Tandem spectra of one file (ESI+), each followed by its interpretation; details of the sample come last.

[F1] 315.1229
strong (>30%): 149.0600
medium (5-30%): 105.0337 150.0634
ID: Likely Diethylene glycol dibenzoate, O=C(OCCOCCOC(=O)c1ccccc1)c1ccccc1 (C18H18O5, [M+H]+). Estimated probability 0.84. Retention time: 3.3 min.
Possible structures for C18H18O5 [M+H]+ (probability): Diethylene glycol dibenzoate, O=C(OCCOCCOC(=O)c1ccccc1)c1ccccc1 84%; something else 16%
Annotated peaks: 149.0600 C9H9O2+ (*CCOC(=O)c1ccccc1); 105.0337 C7H5O+ benzoyl

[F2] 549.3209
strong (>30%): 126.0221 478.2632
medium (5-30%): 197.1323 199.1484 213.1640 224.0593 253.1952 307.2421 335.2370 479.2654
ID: Likely formula C26H45NO8S ([M+NH4]+, ion C26H49N2O8S+). Class: Steroids and steroid derivatives. Estimated probability 0.71. Retention time: 3.3 min.
Possible structures for C26H45NO8S [M+NH4]+ (probability): CC(CC(O)C(=O)NCCS(=O)(=O)O)C1CCC2C3C(O)CC4CC(O)CCC4(C)C3CC(O)C12C 11%; CC(CC(O)C(=O)NCCS(=O)(=O)O)C1CC(O)C2C3C(O)CC4CC(O)CCC4(C)C3CCC12C 3%; something else 86%
Annotated peaks: 478.2632 C26H40NO5S+ loss of H9NO3; 253.1952 C19H25+; 224.0593 C7H14NO5S+; 213.1640 C16H21+; 199.1484 C15H19+; 197.1323 C15H17+; 126.0221 C2H8NO3S+

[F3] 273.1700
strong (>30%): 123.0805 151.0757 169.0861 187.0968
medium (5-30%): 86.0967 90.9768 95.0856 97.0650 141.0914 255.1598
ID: Losses from the precursor: H2O to 255.1598. Low-mass fragments fit 169.0861 C9H13O3+, 141.0914 C8H13O2+, 123.0805 C8H11O+, 97.0650 C6H9O+, 95.0856 C7H11+, 86.0967 C5H12N+. Commonly read as 86.0967 (leucine or isoleucine immonium), though other structures fit. Retention time: 3.3 min.

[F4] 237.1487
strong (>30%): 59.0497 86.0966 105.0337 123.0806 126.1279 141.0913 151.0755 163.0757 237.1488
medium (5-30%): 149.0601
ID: Low-mass fragments fit 151.0755 C9H11O2+, 141.0913 C8H13O2+, 126.1279 C8H16N+, 123.0806 C8H11O+, 86.0966 C5H12N+, 59.0497 C3H7O+. Commonly read as 86.0966 (leucine or isoleucine immonium), though other structures fit. Retention time: 3.3 min.

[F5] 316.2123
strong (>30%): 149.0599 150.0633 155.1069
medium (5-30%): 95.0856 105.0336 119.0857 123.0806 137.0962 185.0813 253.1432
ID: Best ion formula, uncertain: C16H30NO5+. Estimated probability 0.86. Retention time: 3.3 min.
Annotated peaks: 253.1432 C14H21O4+ loss of C2H9NO; 185.0813 C9H13O4+; 155.1069 C9H15O2+; 149.0599 C9H9O2+; 137.0962 C9H13O+; 123.0806 C8H11O+; 119.0857 C9H11+; 105.0336 C7H5O+; 95.0856 C7H11+

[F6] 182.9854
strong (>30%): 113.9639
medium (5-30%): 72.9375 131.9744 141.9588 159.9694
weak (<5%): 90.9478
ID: Likely inorganic or metal-containing ion. Estimated probability 0.80. Retention time: 3.3 min.

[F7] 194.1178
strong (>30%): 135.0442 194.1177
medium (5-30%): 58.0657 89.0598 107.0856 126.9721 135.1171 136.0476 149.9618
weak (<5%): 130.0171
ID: Best ion formula, uncertain: C11H16NO2+. Estimated probability 0.66. Retention time: 3.4 min.
Possible structures for C11H16NO2 [M]+ (probability): (3-carboxyphenyl)methyl-trimethylazanium, C[N+](C)(C)Cc1cccc(C(=O)O)c1 35%; (4-carboxyphenyl)methyl-trimethylazanium, C[N+](C)(C)Cc1ccc(C(=O)O)cc1 5%; something else 60%
Annotated peaks: 194.1177 C11H16NO2+ precursor; 135.1171 C10H15+ loss of CHNO2; 135.0442 C8H7O2+ loss of C3H9N; 107.0856 C8H11+ loss of C3H5NO2; 58.0657 C3H8N+

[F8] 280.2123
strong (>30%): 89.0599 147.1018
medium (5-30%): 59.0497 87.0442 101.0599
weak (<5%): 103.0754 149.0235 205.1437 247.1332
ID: Best ion formula, uncertain: C13H30NO5+. Estimated probability 0.51. Retention time: 3.4 min.
Annotated peaks: 205.1437 C10H21O4+ loss of C3H9NO; 147.1018 C7H15O3+; 103.0754 C5H11O2+; 101.0599 C5H9O2+; 89.0599 C4H9O2+; 87.0442 C4H7O2+; 59.0497 C3H7O+

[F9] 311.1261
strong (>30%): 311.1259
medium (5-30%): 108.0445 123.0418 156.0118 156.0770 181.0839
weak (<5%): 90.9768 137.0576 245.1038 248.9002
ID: Best ion formula, uncertain: C14H24KO5+. This ion alone may not settle the call. Retention time: 3.4 min.

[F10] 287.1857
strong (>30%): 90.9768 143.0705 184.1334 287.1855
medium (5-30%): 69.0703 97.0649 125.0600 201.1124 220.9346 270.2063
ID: The ion is C15H27O5+. This ion alone may not settle the call. Some main peaks are unassigned, so the spectrum may be mixed. Retention time: 3.4 min.

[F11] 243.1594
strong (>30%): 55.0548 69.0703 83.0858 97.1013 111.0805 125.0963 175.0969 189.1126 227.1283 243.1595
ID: Losses from the precursor: C5H8 to 175.0969, C6H10O4 to 97.1013. Low-mass fragments fit 125.0963 C8H13O+, 111.0805 C7H11O+, 97.1013 C7H13+, 83.0858 C6H11+, 69.0703 C5H9+. Retention time: 3.4 min.

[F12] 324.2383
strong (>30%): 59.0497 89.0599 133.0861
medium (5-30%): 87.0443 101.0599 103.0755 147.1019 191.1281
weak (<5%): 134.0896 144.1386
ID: Likely formula C15H30O6 ([M+NH4]+, ion C15H34NO6+). Estimated probability 0.86. Retention time: 3.4 min.
Annotated peaks: 191.1281 C9H19O4+; 147.1019 C7H15O3+; 133.0861 C6H13O3+; 103.0755 C5H11O2+; 101.0599 C5H9O2+; 89.0599 C4H9O2+; 87.0443 C4H7O2+; 59.0497 C3H7O+

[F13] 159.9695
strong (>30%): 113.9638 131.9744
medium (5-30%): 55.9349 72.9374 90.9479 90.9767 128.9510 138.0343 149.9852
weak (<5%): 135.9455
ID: Likely inorganic or metal-containing ion. Estimated probability 0.80. Retention time: 3.4 min.

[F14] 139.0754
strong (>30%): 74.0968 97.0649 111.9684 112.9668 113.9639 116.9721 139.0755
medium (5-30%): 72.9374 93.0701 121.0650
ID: The ion is C8H11O2+. This ion alone may not settle the call. Some main peaks are unassigned, so the spectrum may be mixed. Retention time: 3.4 min.

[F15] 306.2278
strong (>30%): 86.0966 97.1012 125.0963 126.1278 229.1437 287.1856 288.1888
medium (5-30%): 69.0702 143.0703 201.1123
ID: The ion is C15H32NO5+. This ion alone may not settle the call. Estimated probability 0.97. Retention time: 3.5 min.
Annotated peaks: 229.1437 C12H21O4+ loss of C3H11NO; 143.0703 C7H11O3+; 126.1278 C8H16N+; 125.0963 C8H13O+; 97.1012 C7H13+; 86.0966 C5H12N+; 69.0702 C5H9+

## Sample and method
Species: Mus musculus
Instrument: Q Exactive
Method: C18 positive mode DDA Q Exactive
Material: serum
Title: Maternal Infant Mouse Antibiotics
Keywords: antibiotics, milk
Accession: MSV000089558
